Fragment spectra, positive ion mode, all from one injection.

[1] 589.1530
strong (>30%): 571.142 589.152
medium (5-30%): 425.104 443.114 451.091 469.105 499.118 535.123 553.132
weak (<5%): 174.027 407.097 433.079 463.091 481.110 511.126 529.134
C26H30NaO14+; most likely C26H30O14 as [M+Na]+. No structure assigned. Estimated probability 0.88. RT = 257 s.
Peak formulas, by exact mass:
- 589.152 C26H30NaO14+ precursor
- 571.142 C26H28NaO13+ (loss of H2O)
- 529.134 C24H26NaO12+ (loss of C2H4O2)
- 511.126 C26H23O11+ (loss of H7NaO3)
- 481.110 C23H22NaO10+
- 433.079 C20H17O11+
- 407.097 C17H20NaO10+
Chance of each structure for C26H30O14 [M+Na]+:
- O=C1CC(c2ccc(O)cc2)Oc2c1c(O)c(C1OCC(O)C(O)C1O)c(O)c2C1OC(CO)C(O)C(O)C1O, p=0.07
- O=C1c2c(O)c(C3OC(CO)C(O)C(O)C3O)c(O)c(C3OCC(O)C(O)C3O)c2OC(c2ccccc2)C1O, p=0.04
- O=C1CC(c2ccc(O)cc2)Oc2c1c(O)c(C1OC(CO)C(O)C(O)C1O)c(O)c2C1OCC(O)C(O)C1O, p=0.04
- not listed, p=0.85

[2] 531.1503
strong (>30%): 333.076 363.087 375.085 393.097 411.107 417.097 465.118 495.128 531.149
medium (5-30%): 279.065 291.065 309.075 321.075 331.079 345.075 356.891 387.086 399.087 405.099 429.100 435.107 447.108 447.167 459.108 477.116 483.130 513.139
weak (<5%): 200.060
C26H27O12+; most likely C26H26O12 as [M+H]+. No structure assigned. Class: Flavonoids. Estimated probability 0.82. RT = 260 s.
Peak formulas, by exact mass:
- 531.149 C26H27O12+ precursor
- 513.139 C26H25O11+ (loss of H2O)
- 495.128 C26H23O10+ (loss of 2 H2O)
- 483.130 C25H23O10+ (loss of CH4O2)
- 465.118 C25H21O9+ (loss of CH6O3)
- 459.108 C26H19O8+ (loss of H8O4)
- 447.167 C23H27O9+ (loss of C3O3)
- 447.108 C25H19O8+ (loss of CH8O4)
- 435.107 C24H19O8+ (loss of C2H8O4)
- 417.097 C24H17O7+
- 411.107 C22H19O8+
- 405.099 C23H17O7+
- 399.087 C24H15O6+
- 393.097 C22H17O7+
- 387.086 C23H15O6+
- 363.087 C21H15O6+
- 333.076 C20H13O5+
- 321.075 C19H13O5+
- 279.065 C17H11O4+
Chance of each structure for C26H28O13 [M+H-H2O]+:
- Chrysin 6-C-arabinoside 8-C-glucoside, O=c1cc(-c2ccccc2)oc2c(C3OC(CO)C(O)C(O)C3O)c(O)c(C3OCC(O)C(O)C3O)c(O)c12, p=0.09
- Chrysin 6-C-glucoside 8-C-arabinoside, O=c1cc(-c2ccccc2)oc2c(C3OCC(O)C(O)C3O)c(O)c(C3OC(CO)C(O)C(O)C3O)c(O)c12, p=0.04
- not listed, p=0.87

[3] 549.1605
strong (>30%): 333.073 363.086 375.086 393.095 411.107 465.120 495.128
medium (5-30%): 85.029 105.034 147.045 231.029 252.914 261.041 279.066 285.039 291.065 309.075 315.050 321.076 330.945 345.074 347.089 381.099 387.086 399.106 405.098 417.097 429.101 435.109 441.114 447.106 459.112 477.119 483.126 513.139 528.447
[M+H]+ of C26H28O13; a weak lead is O=c1cc(-c2ccccc2)oc2c(C3OC(CO)C(O)C(O)C3O)c(O)c(C3OC(CO)C(O)C3O)c(O)c12 or something close to it. RT = 257 s

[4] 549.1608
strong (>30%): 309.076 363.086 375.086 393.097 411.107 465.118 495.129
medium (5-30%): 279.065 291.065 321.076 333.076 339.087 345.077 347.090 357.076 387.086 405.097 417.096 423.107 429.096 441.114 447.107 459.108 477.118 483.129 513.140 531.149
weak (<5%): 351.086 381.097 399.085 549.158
[M+H]+ of C26H28O13; a weak lead is O=c1cc(-c2ccccc2)oc2c(C3OC(CO)C(O)C(O)C3O)c(O)c(C3OC(CO)C(O)C3O)c(O)c12 or something close to it. Class: Flavonoids. Estimated probability 0.52. RT = 259 s.
Peak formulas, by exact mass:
- 549.158 C26H29O13+ precursor
- 531.149 C26H27O12+ (loss of H2O)
- 513.140 C26H25O11+ (loss of 2 H2O)
- 495.129 C26H23O10+ (loss of 3 H2O)
- 483.129 C25H23O10+ (loss of CH6O3)
- 477.118 C26H21O9+ (loss of H8O4)
- 465.118 C25H21O9+ (loss of CH8O4)
- 459.108 C26H19O8+ (loss of H10O5)
- 429.096 C25H17O7+
- 423.107 C23H19O8+
- 417.096 C24H17O7+
- 411.107 C22H19O8+
- 405.097 C23H17O7+
- 387.086 C23H15O6+
- 351.086 C20H15O6+
- 339.087 C19H15O6+
- 321.076 C19H13O5+
- 309.076 C18H13O5+
- 291.065 C18H11O4+
- 279.065 C17H11O4+
Chance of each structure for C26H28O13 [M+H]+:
- Chrysin 6-C-arabinoside 8-C-glucoside, O=c1cc(-c2ccccc2)oc2c(C3OC(CO)C(O)C(O)C3O)c(O)c(C3OCC(O)C(O)C3O)c(O)c12, p=0.12
- Chrysin 6-C-glucoside 8-C-arabinoside, O=c1cc(-c2ccccc2)oc2c(C3OCC(O)C(O)C3O)c(O)c(C3OC(CO)C(O)C(O)C3O)c(O)c12, p=0.11
- O=c1cc(-c2ccccc2)oc2c(C3OC(CO)C(O)C3O)c(O)c(C3OC(CO)C(O)C(O)C3O)c(O)c12, p=0.06
- O=c1cc(-c2ccccc2)oc2c(C3OC(CO)C(O)C(O)C3O)c(O)c(C3OC(CO)C(O)C3O)c(O)c12, p=0.06
- not listed, p=0.65

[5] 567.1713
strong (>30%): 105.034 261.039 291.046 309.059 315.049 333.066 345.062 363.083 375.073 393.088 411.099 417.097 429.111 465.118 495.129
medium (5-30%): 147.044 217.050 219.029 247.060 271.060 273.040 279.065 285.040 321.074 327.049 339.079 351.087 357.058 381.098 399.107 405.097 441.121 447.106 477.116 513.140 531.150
The ion is C26H31O14+. A better scan would help confirm this. RT = 258 s

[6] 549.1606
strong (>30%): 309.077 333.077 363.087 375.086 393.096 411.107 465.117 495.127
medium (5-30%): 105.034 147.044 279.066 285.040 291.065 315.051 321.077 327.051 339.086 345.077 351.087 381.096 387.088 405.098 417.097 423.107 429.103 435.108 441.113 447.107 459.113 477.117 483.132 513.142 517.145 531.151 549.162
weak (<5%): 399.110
[M+H]+ of C26H28O13; a weak lead is O=c1cc(-c2ccccc2)oc2c(C3OC(CO)C(O)C(O)C3O)c(O)c(C3OC(CO)C(O)C3O)c(O)c12 or something close to it. Class: Flavonoids. Estimated probability 0.52. RT = 258 s.
Peak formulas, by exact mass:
- 549.162 C26H29O13+ precursor
- 531.151 C26H27O12+ (loss of H2O)
- 513.142 C26H25O11+ (loss of 2 H2O)
- 465.117 C25H21O9+ (loss of CH8O4)
- 459.113 C19H23O13+ (loss of C7H6)
- 447.107 C25H19O8+
- 435.108 C24H19O8+
- 429.103 C18H21O12+
- 423.107 C23H19O8+
- 417.097 C24H17O7+
- 411.107 C22H19O8+
- 405.098 C23H17O7+
- 387.088 C23H15O6+
- 351.087 C20H15O6+
- 339.086 C19H15O6+
- 327.051 C17H11O7+
- 321.077 C19H13O5+
- 315.051 C16H11O7+
- 309.077 C18H13O5+
- 291.065 C18H11O4+
- 285.040 C15H9O6+
- 279.066 C17H11O4+
- 147.044 C9H7O2+
- 105.034 C7H5O+
Chance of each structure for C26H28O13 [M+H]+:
- Chrysin 6-C-arabinoside 8-C-glucoside, O=c1cc(-c2ccccc2)oc2c(C3OC(CO)C(O)C(O)C3O)c(O)c(C3OCC(O)C(O)C3O)c(O)c12, p=0.12
- Chrysin 6-C-glucoside 8-C-arabinoside, O=c1cc(-c2ccccc2)oc2c(C3OCC(O)C(O)C3O)c(O)c(C3OC(CO)C(O)C(O)C3O)c(O)c12, p=0.11
- O=c1cc(-c2ccccc2)oc2c(C3OC(CO)C(O)C3O)c(O)c(C3OC(CO)C(O)C(O)C3O)c(O)c12, p=0.06
- O=c1cc(-c2ccccc2)oc2c(C3OC(CO)C(O)C(O)C3O)c(O)c(C3OC(CO)C(O)C3O)c(O)c12, p=0.06
- not listed, p=0.65

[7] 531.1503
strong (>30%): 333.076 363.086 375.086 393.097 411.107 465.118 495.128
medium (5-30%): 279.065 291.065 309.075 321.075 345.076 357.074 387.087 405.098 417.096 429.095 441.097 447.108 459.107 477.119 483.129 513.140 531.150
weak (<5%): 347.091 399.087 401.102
C26H27O12+; most likely C26H26O12 as [M+H]+. No structure assigned. Estimated probability 0.82. RT = 262 s.
Peak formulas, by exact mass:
- 531.150 C26H27O12+ precursor
- 513.140 C26H25O11+ (loss of H2O)
- 495.128 C26H23O10+ (loss of 2 H2O)
- 483.129 C25H23O10+ (loss of CH4O2)
- 477.119 C26H21O9+ (loss of 3 H2O)
- 465.118 C25H21O9+ (loss of CH6O3)
- 459.107 C26H19O8+ (loss of H8O4)
- 447.108 C25H19O8+ (loss of CH8O4)
- 441.097 C26H17O7+ (loss of H10O5)
- 411.107 C22H19O8+
- 405.098 C23H17O7+
- 399.087 C24H15O6+
- 393.097 C22H17O7+
- 387.087 C23H15O6+
- 363.086 C21H15O6+
- 333.076 C20H13O5+
- 309.075 C18H13O5+
- 291.065 C18H11O4+
- 279.065 C17H11O4+
Chance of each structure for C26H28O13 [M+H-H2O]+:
- Chrysin 6-C-arabinoside 8-C-glucoside, O=c1cc(-c2ccccc2)oc2c(C3OC(CO)C(O)C(O)C3O)c(O)c(C3OCC(O)C(O)C3O)c(O)c12, p=0.09
- Chrysin 6-C-glucoside 8-C-arabinoside, O=c1cc(-c2ccccc2)oc2c(C3OCC(O)C(O)C3O)c(O)c(C3OC(CO)C(O)C(O)C3O)c(O)c12, p=0.04
- not listed, p=0.87

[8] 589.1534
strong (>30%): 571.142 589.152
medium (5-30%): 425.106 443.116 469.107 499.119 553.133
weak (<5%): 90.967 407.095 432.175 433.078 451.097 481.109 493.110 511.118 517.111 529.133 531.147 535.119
C26H30NaO14+; most likely C26H30O14 as [M+Na]+. No structure assigned. Estimated probability 0.88. RT = 259 s.
Peak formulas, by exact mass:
- 589.152 C26H30NaO14+ precursor
- 571.142 C26H28NaO13+ (loss of H2O)
- 531.147 C24H28NaO12+ (loss of C2H2O2)
- 529.133 C24H26NaO12+ (loss of C2H4O2)
- 443.116 C17H24NaO12+
- 433.078 C20H17O11+
- 425.106 C17H22NaO11+
- 407.095 C17H20NaO10+
Chance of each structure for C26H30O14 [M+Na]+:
- O=C1CC(c2ccc(O)cc2)Oc2c1c(O)c(C1OCC(O)C(O)C1O)c(O)c2C1OC(CO)C(O)C(O)C1O, p=0.07
- O=C1c2c(O)c(C3OC(CO)C(O)C(O)C3O)c(O)c(C3OCC(O)C(O)C3O)c2OC(c2ccccc2)C1O, p=0.04
- O=C1CC(c2ccc(O)cc2)Oc2c1c(O)c(C1OC(CO)C(O)C(O)C1O)c(O)c2C1OCC(O)C(O)C1O, p=0.04
- not listed, p=0.85

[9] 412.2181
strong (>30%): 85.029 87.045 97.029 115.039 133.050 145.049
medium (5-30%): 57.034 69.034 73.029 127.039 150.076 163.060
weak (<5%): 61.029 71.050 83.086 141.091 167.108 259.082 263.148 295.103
[M+NH4]+ of C17H30O10; a weak lead is CC(C)=CCCOC1OC(COC2OCC(O)(CO)C2O)C(O)C(O)C1O or something close to it. Estimated probability 0.52. RT = 258 s.
Peak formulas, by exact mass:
- 295.103 C11H19O9+
- 167.108 C10H15O2+
- 163.060 C6H11O5+
- 150.076 C5H12NO4+
- 145.049 C6H9O4+
- 141.091 C8H13O2+
- 133.050 C5H9O4+
- 127.039 C6H7O3+
- 115.039 C5H7O3+
- 97.029 C5H5O2+
- 87.045 C4H7O2+
- 85.029 C4H5O2+
- 73.029 C3H5O2+
- 69.034 C4H5O+
- 57.034 C3H5O+

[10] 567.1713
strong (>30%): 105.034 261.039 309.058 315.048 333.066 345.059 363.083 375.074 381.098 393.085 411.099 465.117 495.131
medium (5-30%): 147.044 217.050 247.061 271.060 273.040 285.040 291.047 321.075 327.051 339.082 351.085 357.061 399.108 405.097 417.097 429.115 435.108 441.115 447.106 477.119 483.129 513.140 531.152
The ion is C26H31O14+. A better scan would help confirm this. RT = 257 s

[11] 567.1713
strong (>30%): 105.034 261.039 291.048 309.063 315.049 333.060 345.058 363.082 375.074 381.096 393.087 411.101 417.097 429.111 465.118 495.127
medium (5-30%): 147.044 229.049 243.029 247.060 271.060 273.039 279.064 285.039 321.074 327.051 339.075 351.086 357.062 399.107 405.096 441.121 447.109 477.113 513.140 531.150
The ion is C26H31O14+. A better scan would help confirm this. RT = 259 s

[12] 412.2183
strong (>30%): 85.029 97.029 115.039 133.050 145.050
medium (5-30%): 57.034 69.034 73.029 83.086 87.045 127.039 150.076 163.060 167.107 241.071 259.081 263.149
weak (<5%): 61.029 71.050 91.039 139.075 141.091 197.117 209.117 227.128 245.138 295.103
[M+NH4]+ of C17H30O10; a weak lead is CC(C)=CCCOC1OC(COC2OCC(O)(CO)C2O)C(O)C(O)C1O or something close to it. Class: Fatty Acyls. Estimated probability 0.52. RT = 256 s.
Peak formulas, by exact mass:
- 295.103 C11H19O9+
- 263.149 C12H23O6+
- 167.107 C10H15O2+
- 163.060 C6H11O5+
- 150.076 C5H12NO4+
- 145.050 C6H9O4+
- 139.075 C8H11O2+
- 133.050 C5H9O4+
- 127.039 C6H7O3+
- 115.039 C5H7O3+
- 97.029 C5H5O2+
- 91.039 C3H7O3+
- 87.045 C4H7O2+
- 85.029 C4H5O2+
- 83.086 C6H11+
- 73.029 C3H5O2+
- 69.034 C4H5O+
- 61.029 C2H5O2+
- 57.034 C3H5O+

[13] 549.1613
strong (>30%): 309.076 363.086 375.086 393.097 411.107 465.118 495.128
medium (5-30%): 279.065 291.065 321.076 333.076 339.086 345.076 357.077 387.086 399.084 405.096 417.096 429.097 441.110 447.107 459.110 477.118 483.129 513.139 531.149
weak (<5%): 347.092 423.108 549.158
The ion is C26H29O13+. Class: Flavonoids. Estimated probability 1.00. RT = 261 s.
Peak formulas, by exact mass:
- 549.158 C26H29O13+ precursor
- 531.149 C26H27O12+ (loss of H2O)
- 513.139 C26H25O11+ (loss of 2 H2O)
- 495.128 C26H23O10+ (loss of 3 H2O)
- 483.129 C25H23O10+ (loss of CH6O3)
- 477.118 C26H21O9+ (loss of H8O4)
- 465.118 C25H21O9+ (loss of CH8O4)
- 459.110 C26H19O8+ (loss of H10O5)
- 447.107 C25H19O8+
- 429.097 C25H17O7+
- 423.108 C23H19O8+
- 417.096 C24H17O7+
- 411.107 C22H19O8+
- 405.096 C23H17O7+
- 387.086 C23H15O6+
- 339.086 C19H15O6+
- 321.076 C19H13O5+
- 309.076 C18H13O5+
- 291.065 C18H11O4+
- 279.065 C17H11O4+

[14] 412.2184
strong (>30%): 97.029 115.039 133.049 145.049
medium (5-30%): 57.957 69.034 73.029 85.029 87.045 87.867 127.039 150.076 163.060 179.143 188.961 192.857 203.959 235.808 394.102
[M+NH4]+ of C17H30O10; a weak lead is CC(C)=CCCOC1OC(COC2OCC(O)(CO)C2O)C(O)C(O)C1O or something close to it. Class: Fatty Acyls. Estimated probability 0.52. RT = 259 s.
Peak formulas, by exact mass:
- 179.143 C12H19O+
- 163.060 C6H11O5+
- 150.076 C5H12NO4+
- 145.049 C6H9O4+
- 133.049 C5H9O4+
- 127.039 C6H7O3+
- 115.039 C5H7O3+
- 97.029 C5H5O2+
- 87.045 C4H7O2+
- 85.029 C4H5O2+
- 73.029 C3H5O2+
- 69.034 C4H5O+

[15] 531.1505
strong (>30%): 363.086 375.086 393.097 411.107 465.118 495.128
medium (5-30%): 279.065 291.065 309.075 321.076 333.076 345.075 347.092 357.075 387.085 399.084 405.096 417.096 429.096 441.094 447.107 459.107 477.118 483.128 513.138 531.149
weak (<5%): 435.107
C26H27O12+; most likely C26H26O12 as [M+H]+. No structure assigned. Class: Flavonoids. Estimated probability 0.82. RT = 261 s.
Peak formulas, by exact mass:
- 531.149 C26H27O12+ precursor
- 513.138 C26H25O11+ (loss of H2O)
- 495.128 C26H23O10+ (loss of 2 H2O)
- 483.128 C25H23O10+ (loss of CH4O2)
- 477.118 C26H21O9+ (loss of 3 H2O)
- 465.118 C25H21O9+ (loss of CH6O3)
- 459.107 C26H19O8+ (loss of H8O4)
- 447.107 C25H19O8+ (loss of CH8O4)
- 417.096 C24H17O7+
- 411.107 C22H19O8+
- 393.097 C22H17O7+
- 363.086 C21H15O6+
- 347.092 C21H15O5+
- 333.076 C20H13O5+
- 321.076 C19H13O5+
- 309.075 C18H13O5+
- 291.065 C18H11O4+
- 279.065 C17H11O4+
Chance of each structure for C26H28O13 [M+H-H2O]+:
- Chrysin 6-C-arabinoside 8-C-glucoside, O=c1cc(-c2ccccc2)oc2c(C3OC(CO)C(O)C(O)C3O)c(O)c(C3OCC(O)C(O)C3O)c(O)c12, p=0.09
- Chrysin 6-C-glucoside 8-C-arabinoside, O=c1cc(-c2ccccc2)oc2c(C3OCC(O)C(O)C3O)c(O)c(C3OC(CO)C(O)C(O)C3O)c(O)c12, p=0.04
- not listed, p=0.87

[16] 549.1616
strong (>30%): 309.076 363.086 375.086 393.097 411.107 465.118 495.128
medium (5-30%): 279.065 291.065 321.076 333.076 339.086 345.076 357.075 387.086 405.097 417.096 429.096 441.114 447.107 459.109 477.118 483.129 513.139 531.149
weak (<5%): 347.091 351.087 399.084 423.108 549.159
[M+H]+ of C26H28O13; a weak lead is O=c1cc(-c2ccccc2)oc2c(C3OC(CO)C(O)C(O)C3O)c(O)c(C3OC(CO)C(O)C3O)c(O)c12 or something close to it. Class: Flavonoids. Estimated probability 0.52. RT = 260 s.
Peak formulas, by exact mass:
- 549.159 C26H29O13+ precursor
- 531.149 C26H27O12+ (loss of H2O)
- 513.139 C26H25O11+ (loss of 2 H2O)
- 495.128 C26H23O10+ (loss of 3 H2O)
- 483.129 C25H23O10+ (loss of CH6O3)
- 477.118 C26H21O9+ (loss of H8O4)
- 465.118 C25H21O9+ (loss of CH8O4)
- 459.109 C26H19O8+ (loss of H10O5)
- 447.107 C25H19O8+
- 423.108 C23H19O8+
- 417.096 C24H17O7+
- 411.107 C22H19O8+
- 405.097 C23H17O7+
- 387.086 C23H15O6+
- 339.086 C19H15O6+
- 321.076 C19H13O5+
- 309.076 C18H13O5+
- 291.065 C18H11O4+
- 279.065 C17H11O4+
Chance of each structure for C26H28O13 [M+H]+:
- Chrysin 6-C-arabinoside 8-C-glucoside, O=c1cc(-c2ccccc2)oc2c(C3OC(CO)C(O)C(O)C3O)c(O)c(C3OCC(O)C(O)C3O)c(O)c12, p=0.12
- Chrysin 6-C-glucoside 8-C-arabinoside, O=c1cc(-c2ccccc2)oc2c(C3OCC(O)C(O)C3O)c(O)c(C3OC(CO)C(O)C(O)C3O)c(O)c12, p=0.11
- O=c1cc(-c2ccccc2)oc2c(C3OC(CO)C(O)C3O)c(O)c(C3OC(CO)C(O)C(O)C3O)c(O)c12, p=0.06
- O=c1cc(-c2ccccc2)oc2c(C3OC(CO)C(O)C(O)C3O)c(O)c(C3OC(CO)C(O)C3O)c(O)c12, p=0.06
- not listed, p=0.65

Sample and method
Species: Holmskioldia sanguinea
Instrument: Orbitrap Fusion
Setting: botanical garden, adult live plants
Material: leaf
Data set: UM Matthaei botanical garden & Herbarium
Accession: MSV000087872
